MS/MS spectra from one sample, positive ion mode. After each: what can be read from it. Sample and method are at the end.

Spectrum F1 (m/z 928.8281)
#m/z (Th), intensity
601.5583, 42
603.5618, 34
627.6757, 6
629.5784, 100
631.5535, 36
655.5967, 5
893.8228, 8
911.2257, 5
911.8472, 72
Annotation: Ion formula C59H110NO6+; adduct and structure open. A better scan would help confirm this. tR 1685 s.

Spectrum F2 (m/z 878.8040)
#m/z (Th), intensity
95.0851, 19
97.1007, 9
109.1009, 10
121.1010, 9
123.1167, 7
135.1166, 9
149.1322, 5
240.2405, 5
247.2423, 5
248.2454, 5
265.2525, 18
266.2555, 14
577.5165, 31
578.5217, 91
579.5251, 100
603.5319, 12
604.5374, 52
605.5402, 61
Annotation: Ion formula C55H106NO6+; adduct and structure open. The selected precursor is its M+2 isotope peak. tR 1684 s.

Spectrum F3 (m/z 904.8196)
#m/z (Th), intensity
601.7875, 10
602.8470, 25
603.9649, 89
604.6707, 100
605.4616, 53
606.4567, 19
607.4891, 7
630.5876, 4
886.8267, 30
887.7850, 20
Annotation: Ion formula probably C57H108NO6+. The selected precursor is its M+2 isotope peak. tR 1684 s.

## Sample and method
Organism: Homo sapiens
Sample metadata: method: LC-MS positive mode, Orbitrap Velos, CSH column; material: plasma; extract: modified Folch chloroform/methanol
Project: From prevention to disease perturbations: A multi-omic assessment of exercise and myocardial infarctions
